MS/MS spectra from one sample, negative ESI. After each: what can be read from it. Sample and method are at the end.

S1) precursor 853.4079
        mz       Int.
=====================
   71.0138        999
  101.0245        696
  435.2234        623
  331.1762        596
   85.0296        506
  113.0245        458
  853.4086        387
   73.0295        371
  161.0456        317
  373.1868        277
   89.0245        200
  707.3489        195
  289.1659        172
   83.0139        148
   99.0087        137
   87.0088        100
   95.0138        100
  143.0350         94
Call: Tentative composition C39H65O20-. Likely class: Prenol lipids. (p = 0.86). Energy setting: 27.5.
Peak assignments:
  853.4086 = C39H65O20- precursor
  435.2234 = C20H35O10-
  373.1868 = C18H29O8-
  331.1762 = C16H27O7-
  289.1659 = C14H25O6-
  161.0456 = C6H9O5-
  143.0350 = C6H7O4-
  113.0245 = C5H5O3-
  101.0245 = C4H5O3-
  99.0087 = C4H3O3-
  95.0138 = C5H3O2-
  89.0245 = C3H5O3-
  87.0088 = C3H3O3-
  85.0296 = C4H5O2-
  83.0139 = C4H3O2-
  73.0295 = C3H5O2-
  71.0138 = C3H3O2-

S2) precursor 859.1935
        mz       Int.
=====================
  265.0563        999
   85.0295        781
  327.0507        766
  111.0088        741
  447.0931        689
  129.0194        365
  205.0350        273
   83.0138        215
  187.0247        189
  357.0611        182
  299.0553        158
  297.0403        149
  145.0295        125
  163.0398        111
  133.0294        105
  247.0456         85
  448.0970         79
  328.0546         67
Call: Tentative composition C39H39O22-. (p = 0.81). Energy setting: 27.5.
Peak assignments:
  447.0931 = C21H19O11-
  297.0403 = C16H9O6-
  265.0563 = C9H13O9-
  205.0350 = C7H9O7-
  187.0247 = C7H7O6-
  163.0398 = C9H7O3-
  145.0295 = C9H5O2-
  133.0294 = C8H5O2-
  129.0194 = C5H5O4-
  111.0088 = C5H3O3-
  85.0295 = C4H5O2-
  83.0138 = C4H3O2-

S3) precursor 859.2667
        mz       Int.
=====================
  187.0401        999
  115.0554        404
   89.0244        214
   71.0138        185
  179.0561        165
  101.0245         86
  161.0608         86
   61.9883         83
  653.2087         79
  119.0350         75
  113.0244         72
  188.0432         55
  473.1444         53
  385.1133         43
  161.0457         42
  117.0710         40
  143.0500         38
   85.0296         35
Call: Tentative composition C41H47O20-. (p = 0.64). Energy setting: 27.5.
Peak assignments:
  653.2087 = C30H37O16-
  187.0401 = C11H7O3-
  179.0561 = C6H11O6-
  161.0608 = C10H9O2-
  161.0457 = C6H9O5-
  119.0350 = C4H7O4-
  117.0710 = C9H9-
  115.0554 = C9H7-
  113.0244 = C5H5O3-
  101.0245 = C4H5O3-
  89.0244 = C3H5O3-
  71.0138 = C3H3O2-

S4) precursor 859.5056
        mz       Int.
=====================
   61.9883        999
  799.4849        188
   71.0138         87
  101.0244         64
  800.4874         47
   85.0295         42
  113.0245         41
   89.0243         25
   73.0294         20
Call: Mass differences fit C2H4O2 to 799.4849. Fragments with one fitting formula: 101.0244 C4H5O3-, 71.0138 C3H3O2-. No formula scored well. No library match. Energy setting: 27.5.

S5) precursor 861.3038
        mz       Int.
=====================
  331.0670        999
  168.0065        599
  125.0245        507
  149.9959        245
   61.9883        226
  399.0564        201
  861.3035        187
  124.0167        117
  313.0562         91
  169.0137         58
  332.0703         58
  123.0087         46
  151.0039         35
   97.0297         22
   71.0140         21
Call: Tentative composition C38H53O22-. (p = 0.57). Energy setting: 27.5.
Peak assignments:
  861.3035 = C38H53O22- precursor
  331.0670 = C13H15O10-
  168.0065 = C7H4O5-•
  125.0245 = C6H5O3-
  124.0167 = C6H4O3-•

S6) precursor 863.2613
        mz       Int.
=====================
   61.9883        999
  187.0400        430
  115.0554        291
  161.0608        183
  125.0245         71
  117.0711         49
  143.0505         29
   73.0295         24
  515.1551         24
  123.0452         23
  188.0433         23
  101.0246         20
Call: Fragments with one fitting formula: 125.0245 C6H5O3-, 115.0554 C9H7-. No formula scored well. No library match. Energy setting: 27.5.

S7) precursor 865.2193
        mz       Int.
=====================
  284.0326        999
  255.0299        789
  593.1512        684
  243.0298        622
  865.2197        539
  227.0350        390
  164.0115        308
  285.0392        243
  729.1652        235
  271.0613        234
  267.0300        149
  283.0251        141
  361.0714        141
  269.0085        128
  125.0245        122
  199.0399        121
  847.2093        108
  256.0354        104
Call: Tentative composition C42H41O20-. Likely class: Flavonoids. (p = 0.81). Energy setting: 27.5.
Peak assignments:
  865.2197 = C42H41O20- precursor
  847.2093 = C42H39O19- (loss of H2O)
  729.1652 = C41H29O13- (loss of CH12O7)
  593.1512 = C27H29O15-
  284.0326 = C15H8O6-•
  271.0613 = C15H11O5-
  243.0298 = C13H7O5-
  227.0350 = C13H7O4-
  199.0399 = C12H7O3-
  125.0245 = C6H5O3-

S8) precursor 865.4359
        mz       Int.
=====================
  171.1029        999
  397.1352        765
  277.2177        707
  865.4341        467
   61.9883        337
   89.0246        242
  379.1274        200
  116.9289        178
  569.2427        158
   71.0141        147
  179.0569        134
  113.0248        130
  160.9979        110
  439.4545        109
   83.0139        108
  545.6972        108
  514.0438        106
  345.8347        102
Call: Fragments with one fitting formula: 171.1029 C9H15O3-, 113.0248 C5H5O3-, 89.0246 C3H5O3-, 83.0139 C4H3O2-, 71.0141 C3H3O2-. Often a marker: 89.0246 (lactate); isomers are possible. No formula scored well. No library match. Energy setting: 27.5.

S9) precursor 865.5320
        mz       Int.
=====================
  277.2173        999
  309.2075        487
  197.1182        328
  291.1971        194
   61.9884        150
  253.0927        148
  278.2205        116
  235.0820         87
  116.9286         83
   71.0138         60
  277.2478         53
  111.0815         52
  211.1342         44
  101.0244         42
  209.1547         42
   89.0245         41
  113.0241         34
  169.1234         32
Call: Fragments with one fitting formula: 111.0815 C7H11O-, 71.0138 C3H3O2-. No formula scored well. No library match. Energy setting: 27.5.

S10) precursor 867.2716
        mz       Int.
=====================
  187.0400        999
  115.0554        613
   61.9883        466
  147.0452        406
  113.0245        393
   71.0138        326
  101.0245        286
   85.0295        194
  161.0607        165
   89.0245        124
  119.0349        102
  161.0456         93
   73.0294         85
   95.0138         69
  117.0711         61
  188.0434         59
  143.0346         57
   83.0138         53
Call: Fragments with one fitting formula: 117.0711 C9H9-, 115.0554 C9H7-, 113.0245 C5H5O3-, 101.0245 C4H5O3-, 95.0138 C5H3O2-, 89.0245 C3H5O3-, 85.0295 C4H5O2-, 83.0138 C4H3O2-, 73.0294 C3H5O2-, 71.0138 C3H3O2-. Often a marker: 113.0245 (hexuronic acid or hexose fragment); isomers are possible. No formula scored well. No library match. Energy setting: 27.5.

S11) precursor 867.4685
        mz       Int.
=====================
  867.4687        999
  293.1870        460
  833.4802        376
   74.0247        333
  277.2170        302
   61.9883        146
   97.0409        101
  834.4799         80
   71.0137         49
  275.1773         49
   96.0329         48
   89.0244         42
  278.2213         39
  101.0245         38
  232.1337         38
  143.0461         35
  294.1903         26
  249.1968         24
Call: Fragments with one fitting formula: 143.0461 C5H7N2O3-, 101.0245 C4H5O3-, 97.0409 C4H5N2O-, 89.0244 C3H5O3-, 74.0247 C2H4NO2-, 71.0137 C3H3O2-. Often a marker: 74.0247 (glycinate); isomers are possible. No formula scored well. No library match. Energy setting: 27.5.

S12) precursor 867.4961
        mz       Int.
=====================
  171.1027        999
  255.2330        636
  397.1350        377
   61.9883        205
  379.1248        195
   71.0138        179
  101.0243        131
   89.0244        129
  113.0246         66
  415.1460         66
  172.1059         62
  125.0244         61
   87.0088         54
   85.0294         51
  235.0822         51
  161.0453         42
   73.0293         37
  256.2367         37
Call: Tentative composition C42H75O18-. (p = 0.81). Energy setting: 27.5.
Peak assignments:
  415.1460 = C15H27O13-
  397.1350 = C15H25O12-
  379.1248 = C15H23O11-
  255.2330 = C16H31O2-
  235.0822 = C9H15O7-
  171.1027 = C9H15O3-
  161.0453 = C6H9O5-
  125.0244 = C6H5O3-
  113.0246 = C5H5O3-
  101.0243 = C4H5O3-
  89.0244 = C3H5O3-
  87.0088 = C3H3O3-
  85.0294 = C4H5O2-
  71.0138 = C3H3O2-

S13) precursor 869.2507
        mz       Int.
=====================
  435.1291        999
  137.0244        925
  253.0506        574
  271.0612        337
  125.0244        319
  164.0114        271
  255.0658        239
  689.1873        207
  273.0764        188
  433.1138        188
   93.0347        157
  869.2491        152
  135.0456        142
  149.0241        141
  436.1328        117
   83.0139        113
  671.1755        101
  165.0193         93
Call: Likely formula C42H46O20 ([M-H]-, ion C42H45O20-). (p = 0.99). Energy setting: 27.5.
Peak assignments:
  869.2491 = C42H45O20- precursor
  689.1873 = C36H33O14- (loss of C6H12O6)
  433.1138 = C21H21O10-
  271.0612 = C15H11O5-
  253.0506 = C15H9O4-
  165.0193 = C8H5O4-
  149.0241 = C8H5O3-
  137.0244 = C7H5O3-
  135.0456 = C8H7O2-
  125.0244 = C6H5O3-
  93.0347 = C6H5O-
  83.0139 = C4H3O2-
Candidates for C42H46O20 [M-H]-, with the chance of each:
  OCC1OC(OC2Cc3c(O)cc(O)c(C4c5c(O)cc(O)cc5OC(c5ccc(O)cc5)C4OC4OC(CO)C(O)C(O)C4O)c3OC2c2ccc(O)cc2)C(O)C(O)C1O (in silico): 0.18
  none of these: 0.82

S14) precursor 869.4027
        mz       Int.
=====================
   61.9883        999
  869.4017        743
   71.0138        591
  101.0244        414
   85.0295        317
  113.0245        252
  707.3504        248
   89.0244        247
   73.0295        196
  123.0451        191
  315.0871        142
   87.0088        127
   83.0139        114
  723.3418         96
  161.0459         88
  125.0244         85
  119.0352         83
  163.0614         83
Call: Mass differences fit C6H10O5 to 707.3504. Fragments with one fitting formula: 163.0614 C6H11O5-, 161.0459 C6H9O5-, 125.0244 C6H5O3-, 123.0451 C7H7O2-, 119.0352 C4H7O4-, 113.0245 C5H5O3-, 101.0244 C4H5O3-, 89.0244 C3H5O3-, 87.0088 C3H3O3-, 85.0295 C4H5O2-, 83.0139 C4H3O2-, 73.0295 C3H5O2-, 71.0138 C3H3O2-. Often a marker: 113.0245 (hexuronic acid or hexose fragment), 89.0244 (lactate); isomers are possible. No formula scored well. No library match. Energy setting: 27.5.

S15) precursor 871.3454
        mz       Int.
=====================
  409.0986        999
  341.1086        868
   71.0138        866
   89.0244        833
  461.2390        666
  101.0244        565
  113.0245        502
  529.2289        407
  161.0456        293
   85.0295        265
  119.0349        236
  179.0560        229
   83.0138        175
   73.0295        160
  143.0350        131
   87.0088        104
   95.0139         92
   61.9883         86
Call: Fragments with one fitting formula: 113.0245 C5H5O3-, 101.0244 C4H5O3-, 95.0139 C5H3O2-, 89.0244 C3H5O3-, 87.0088 C3H3O3-, 85.0295 C4H5O2-, 83.0138 C4H3O2-, 73.0295 C3H5O2-, 71.0138 C3H3O2-. Often a marker: 113.0245 (hexuronic acid or hexose fragment), 89.0244 (lactate); isomers are possible. No formula scored well. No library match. Energy setting: 27.5.

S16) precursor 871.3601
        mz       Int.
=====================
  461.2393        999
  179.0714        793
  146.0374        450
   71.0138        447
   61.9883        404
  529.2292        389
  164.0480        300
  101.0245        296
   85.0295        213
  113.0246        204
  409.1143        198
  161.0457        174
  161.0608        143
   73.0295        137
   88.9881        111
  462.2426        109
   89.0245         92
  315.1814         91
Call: Tentative composition C41H59O20-. (p = 0.57). Energy setting: 27.5.
Peak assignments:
  529.2292 = C25H37O12-
  461.2393 = C22H37O10-
  409.1143 = C19H21O10-
  315.1814 = C16H27O6-
  179.0714 = C10H11O3-
  164.0480 = C9H8O3-•
  161.0608 = C10H9O2-
  161.0457 = C6H9O5-
  146.0374 = C9H6O2-•
  113.0246 = C5H5O3-
  101.0245 = C4H5O3-
  89.0245 = C3H5O3-
  88.9881 = C2HO4-
  85.0295 = C4H5O2-
  73.0295 = C3H5O2-
  71.0138 = C3H3O2-

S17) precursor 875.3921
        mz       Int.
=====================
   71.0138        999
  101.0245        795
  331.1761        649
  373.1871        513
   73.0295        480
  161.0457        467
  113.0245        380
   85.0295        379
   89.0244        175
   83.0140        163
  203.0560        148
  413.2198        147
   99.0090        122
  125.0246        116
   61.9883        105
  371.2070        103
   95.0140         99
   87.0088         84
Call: Tentative composition C41H63O20-. (p = 0.56). Energy setting: 27.5.
Peak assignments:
  413.2198 = C21H33O8-
  373.1871 = C18H29O8-
  331.1761 = C16H27O7-
  203.0560 = C8H11O6-
  161.0457 = C6H9O5-
  125.0246 = C6H5O3-
  113.0245 = C5H5O3-
  101.0245 = C4H5O3-
  99.0090 = C4H3O3-
  95.0140 = C5H3O2-
  89.0244 = C3H5O3-
  87.0088 = C3H3O3-
  85.0295 = C4H5O2-
  83.0140 = C4H3O2-
  73.0295 = C3H5O2-
  71.0138 = C3H3O2-

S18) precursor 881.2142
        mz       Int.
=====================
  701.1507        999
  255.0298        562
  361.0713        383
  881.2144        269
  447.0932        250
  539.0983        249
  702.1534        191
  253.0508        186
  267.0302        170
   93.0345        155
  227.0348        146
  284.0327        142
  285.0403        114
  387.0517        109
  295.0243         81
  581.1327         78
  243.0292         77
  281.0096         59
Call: Mass differences fit C6H12O6 to 701.1507. Fragments with one fitting formula: 93.0345 C6H5O-. Often a marker: 93.0345 (phenolate); isomers are possible. No formula scored well. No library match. Energy setting: 27.5.

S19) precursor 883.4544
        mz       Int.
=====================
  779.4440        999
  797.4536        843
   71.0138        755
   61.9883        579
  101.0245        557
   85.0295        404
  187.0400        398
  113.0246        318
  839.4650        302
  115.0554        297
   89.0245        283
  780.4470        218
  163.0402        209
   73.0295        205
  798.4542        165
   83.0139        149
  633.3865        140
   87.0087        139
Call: Tentative composition C41H71O20-. (p = 0.56). Energy setting: 27.5.
Peak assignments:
  839.4650 = C40H71O18- (loss of CO2)
  797.4536 = C38H69O17- (loss of C3H2O3)
  779.4440 = C38H67O16- (loss of C3H4O4)
  633.3865 = C32H57O12-
  187.0400 = C11H7O3-
  163.0402 = C9H7O3-
  115.0554 = C9H7-
  113.0246 = C5H5O3-
  101.0245 = C4H5O3-
  89.0245 = C3H5O3-
  87.0087 = C3H3O3-
  85.0295 = C4H5O2-
  83.0139 = C4H3O2-
  73.0295 = C3H5O2-
  71.0138 = C3H3O2-

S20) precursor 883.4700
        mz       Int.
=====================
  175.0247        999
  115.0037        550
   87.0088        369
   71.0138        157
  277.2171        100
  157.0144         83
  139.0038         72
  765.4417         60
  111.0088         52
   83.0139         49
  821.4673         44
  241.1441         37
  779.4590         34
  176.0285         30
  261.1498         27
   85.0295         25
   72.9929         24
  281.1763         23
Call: Tentative composition C45H71O17-. (p = 0.65). Energy setting: 27.5.
Peak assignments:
  277.2171 = C18H29O2-
  175.0247 = C6H7O6-
  157.0144 = C6H5O5-
  115.0037 = C4H3O4-
  111.0088 = C5H3O3-
  87.0088 = C3H3O3-
  83.0139 = C4H3O2-
  71.0138 = C3H3O2-

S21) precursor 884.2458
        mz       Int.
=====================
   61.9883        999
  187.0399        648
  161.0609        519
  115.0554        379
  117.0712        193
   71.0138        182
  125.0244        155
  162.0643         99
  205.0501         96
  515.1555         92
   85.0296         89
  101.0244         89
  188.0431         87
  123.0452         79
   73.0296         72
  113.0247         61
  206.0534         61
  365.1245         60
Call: Fragments with one fitting formula: 125.0244 C6H5O3-, 123.0452 C7H7O2-, 117.0712 C9H9-, 115.0554 C9H7-, 113.0247 C5H5O3-, 101.0244 C4H5O3-, 85.0296 C4H5O2-, 73.0296 C3H5O2-, 71.0138 C3H3O2-. No formula scored well. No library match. Energy setting: 27.5.

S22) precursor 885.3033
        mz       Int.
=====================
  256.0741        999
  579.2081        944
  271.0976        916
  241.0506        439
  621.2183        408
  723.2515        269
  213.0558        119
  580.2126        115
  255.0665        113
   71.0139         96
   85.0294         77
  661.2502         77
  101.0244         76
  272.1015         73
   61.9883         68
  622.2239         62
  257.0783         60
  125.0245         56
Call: Tentative composition C40H53O22-. (p = 0.55). Energy setting: 27.5.
Peak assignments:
  723.2515 = C34H43O17- (loss of C6H10O5)
  661.2502 = C33H41O14-
  579.2081 = C28H35O13-
  271.0976 = C16H15O4-
  256.0741 = C15H12O4-•
  255.0665 = C15H11O4-
  241.0506 = C14H9O4-
  213.0558 = C13H9O3-
  125.0245 = C6H5O3-
  101.0244 = C4H5O3-
  85.0294 = C4H5O2-
  71.0139 = C3H3O2-

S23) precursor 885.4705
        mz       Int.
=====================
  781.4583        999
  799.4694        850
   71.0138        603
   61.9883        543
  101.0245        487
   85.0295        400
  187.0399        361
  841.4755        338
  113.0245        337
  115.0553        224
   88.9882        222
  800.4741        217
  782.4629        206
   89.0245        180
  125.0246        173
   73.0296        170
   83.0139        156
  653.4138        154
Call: Tentative composition C41H73O20-. (p = 0.59). Energy setting: 27.5.
Peak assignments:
  799.4694 = C38H71O17- (loss of C3H2O3)
  653.4138 = C32H61O13-
  187.0399 = C11H7O3-
  125.0246 = C6H5O3-
  115.0553 = C9H7-
  113.0245 = C5H5O3-
  101.0245 = C4H5O3-
  89.0245 = C3H5O3-
  88.9882 = C2HO4-
  85.0295 = C4H5O2-
  83.0139 = C4H3O2-
  73.0296 = C3H5O2-
  71.0138 = C3H3O2-

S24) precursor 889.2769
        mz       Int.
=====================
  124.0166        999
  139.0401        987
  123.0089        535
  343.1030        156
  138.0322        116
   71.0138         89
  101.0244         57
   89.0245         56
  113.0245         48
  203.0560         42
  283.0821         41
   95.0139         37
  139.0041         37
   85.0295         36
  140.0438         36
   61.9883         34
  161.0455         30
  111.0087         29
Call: Fragments with one fitting formula: 139.0401 C7H7O3-, 101.0244 C4H5O3-, 89.0245 C3H5O3-, 71.0138 C3H3O2-. No formula scored well. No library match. Energy setting: 27.5.

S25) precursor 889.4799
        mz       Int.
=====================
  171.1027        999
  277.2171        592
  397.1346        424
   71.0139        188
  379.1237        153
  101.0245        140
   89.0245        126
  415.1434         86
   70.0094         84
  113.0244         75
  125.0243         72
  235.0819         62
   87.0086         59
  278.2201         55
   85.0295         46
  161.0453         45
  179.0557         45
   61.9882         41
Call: Tentative composition C44H73O18-. (p = 0.64). Energy setting: 27.5.
Peak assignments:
  277.2171 = C18H29O2-
  179.0557 = C6H11O6-
  171.1027 = C9H15O3-
  161.0453 = C6H9O5-
  125.0243 = C6H5O3-
  113.0244 = C5H5O3-
  101.0245 = C4H5O3-
  89.0245 = C3H5O3-
  87.0086 = C3H3O3-
  85.0295 = C4H5O2-
  71.0139 = C3H3O2-

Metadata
Organism listed for the study: Arundina graminifolia
Mass spectrometer: Q Exactive
Study: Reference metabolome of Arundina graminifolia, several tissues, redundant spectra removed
